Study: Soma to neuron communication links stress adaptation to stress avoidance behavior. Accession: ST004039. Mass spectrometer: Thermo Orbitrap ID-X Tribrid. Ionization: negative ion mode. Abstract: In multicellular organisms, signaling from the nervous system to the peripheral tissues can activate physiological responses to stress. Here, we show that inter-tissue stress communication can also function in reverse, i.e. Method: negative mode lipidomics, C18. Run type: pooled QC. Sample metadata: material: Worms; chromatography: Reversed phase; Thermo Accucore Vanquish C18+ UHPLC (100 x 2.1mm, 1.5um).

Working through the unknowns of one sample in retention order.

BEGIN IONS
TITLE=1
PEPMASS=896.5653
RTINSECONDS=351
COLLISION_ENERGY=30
281.2489 100 C18H33O2-
315.1980 26
506.3216 10 C23H50NNaO7P-
547.2411 9
592.5810 10
END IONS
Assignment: Tentative composition C46H84NNaO12P-. This ion alone may not settle the call.

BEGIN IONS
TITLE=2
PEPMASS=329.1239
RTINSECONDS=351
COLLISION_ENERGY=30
59.0139 100 C2H3O2-
87.0088 50 C3H3O3-
113.0607 22 C6H9O2-
143.0715 56 C7H11O3-
311.2240 28
END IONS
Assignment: Tentative composition C15H21O8-. A better scan would help confirm this. The spectrum may be mixed.

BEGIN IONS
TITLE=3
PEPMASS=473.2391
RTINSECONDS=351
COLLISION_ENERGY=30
59.0139 100 C2H3O2-
87.0085 31 C3H3O3-
97.0661 28 C6H9O-
295.2650 25 C19H35O2-
END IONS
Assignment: Tentative composition C23H37O10-. A better scan would help confirm this. The spectrum may be mixed.

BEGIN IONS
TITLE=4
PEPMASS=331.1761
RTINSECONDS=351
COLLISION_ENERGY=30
59.0138 100 C2H3O2-
271.1187 15 C13H19O6- (loss of C3H8O)
331.1747 17 C16H27O7- (precursor)
END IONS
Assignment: Composition C16H27O7-; not identified further. A better scan would help confirm this. The spectrum may be mixed.

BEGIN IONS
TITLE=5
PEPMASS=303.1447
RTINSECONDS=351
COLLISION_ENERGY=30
59.0139 100 C2H3O2-
73.0294 20 C3H5O2-
74.9663 20
87.0089 30 C3H3O3-
155.1283 20
186.1643 26
END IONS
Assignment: Tentative composition C14H23O7-. The spectrum may be mixed.

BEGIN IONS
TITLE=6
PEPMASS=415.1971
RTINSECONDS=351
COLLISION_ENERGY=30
59.0140 100 C2H3O2-
60.0304 18
87.0088 23 C3H3O3-
143.0717 23 C7H11O3-
210.7800 22
END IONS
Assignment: Composition C20H31O9-; not identified further. A better scan would help confirm this. The spectrum may be mixed.

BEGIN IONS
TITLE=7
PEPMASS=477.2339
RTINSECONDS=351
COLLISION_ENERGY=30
59.0139 100 C2H3O2-
97.0662 26 C6H9O-
122.0201 24
225.1138 25 C12H17O4-
295.2646 32
END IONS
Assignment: Composition C22H37O11-; not identified further. A better scan would help confirm this.

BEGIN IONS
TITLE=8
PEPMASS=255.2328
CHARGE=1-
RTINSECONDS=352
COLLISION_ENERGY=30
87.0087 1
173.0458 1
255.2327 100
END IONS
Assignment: Tentative composition C16H31O2-. A better scan would help confirm this.

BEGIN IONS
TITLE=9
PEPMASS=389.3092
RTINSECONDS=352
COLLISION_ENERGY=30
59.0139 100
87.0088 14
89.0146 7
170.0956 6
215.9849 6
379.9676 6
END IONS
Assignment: Ranked ion formulas (unconfirmed): C22H45O3S- (58% of fragment height). The spectrum may be mixed.

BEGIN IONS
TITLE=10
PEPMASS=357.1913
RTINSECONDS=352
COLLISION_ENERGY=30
59.0139 100 C2H3O2-
87.0089 62 C3H3O3-
137.1795 25
357.1880 37 C18H29O7- (precursor)
END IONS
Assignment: Tentative composition C18H29O7-.

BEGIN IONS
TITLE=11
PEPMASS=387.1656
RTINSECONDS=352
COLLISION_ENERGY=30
59.0140 100 C2H3O2-
87.0088 30 C3H3O3-
101.0871 22
141.0169 31
143.0716 23 C7H11O3-
END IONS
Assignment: Tentative composition C18H27O9-. The spectrum may be mixed.

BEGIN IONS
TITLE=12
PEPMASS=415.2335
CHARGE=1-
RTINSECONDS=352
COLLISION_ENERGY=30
59.0138 100 C2H3O2-
100.9334 14
143.0716 17 C7H11O3-
415.2311 18 C21H35O8- (precursor)
END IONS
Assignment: Tentative composition C21H35O8-. The spectrum may be mixed.

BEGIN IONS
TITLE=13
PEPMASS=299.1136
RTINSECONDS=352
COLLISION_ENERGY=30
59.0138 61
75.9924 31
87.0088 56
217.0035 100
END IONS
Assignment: Tentative composition C14H19O7-. A better scan would help confirm this. The spectrum may be mixed.

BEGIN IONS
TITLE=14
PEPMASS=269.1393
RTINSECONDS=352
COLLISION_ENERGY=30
72.9932 100 C2HO3-
73.0294 97 C3H5O2-
104.0422 88
267.1231 81
END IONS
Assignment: Tentative composition C14H21O5-. The spectrum may be mixed.

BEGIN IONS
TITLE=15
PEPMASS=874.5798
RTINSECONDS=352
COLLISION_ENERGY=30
128.8252 7
223.1335 10 C13H19O3-
243.8132 6
281.2485 100 C18H33O2-
293.2125 46 C18H29O3-
307.2280 8 C19H31O3-
320.7555 7
519.0974 7
712.4599 7
END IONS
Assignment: Probably PC 36:3;O2, C44H82NO10P, as [M+CH3COO]-.

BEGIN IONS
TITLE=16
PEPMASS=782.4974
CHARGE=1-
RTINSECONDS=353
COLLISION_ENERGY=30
199.1708 92 C12H23O2-
257.2263 34
301.2181 100 C20H29O2-
771.3121 32
END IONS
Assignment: Tentative composition C42H73NO10P-. A better scan would help confirm this.

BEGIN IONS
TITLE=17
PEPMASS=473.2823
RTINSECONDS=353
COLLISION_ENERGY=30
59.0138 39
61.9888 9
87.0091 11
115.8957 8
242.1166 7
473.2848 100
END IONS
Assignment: Unknown. The spectrum may be mixed.

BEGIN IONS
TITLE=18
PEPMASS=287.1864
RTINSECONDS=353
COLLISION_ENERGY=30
59.0138 100 C2H3O2-
87.0086 6 C3H3O3-
115.0648 4
143.0721 4
203.9742 12
227.9738 14
END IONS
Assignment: Tentative composition C15H27O5-. This ion alone may not settle the call. The spectrum may be mixed.

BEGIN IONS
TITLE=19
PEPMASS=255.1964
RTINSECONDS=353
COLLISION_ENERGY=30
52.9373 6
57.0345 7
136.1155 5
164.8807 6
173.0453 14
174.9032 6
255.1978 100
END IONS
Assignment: Tentative composition C15H27O3-. A better scan would help confirm this. The spectrum may be mixed.
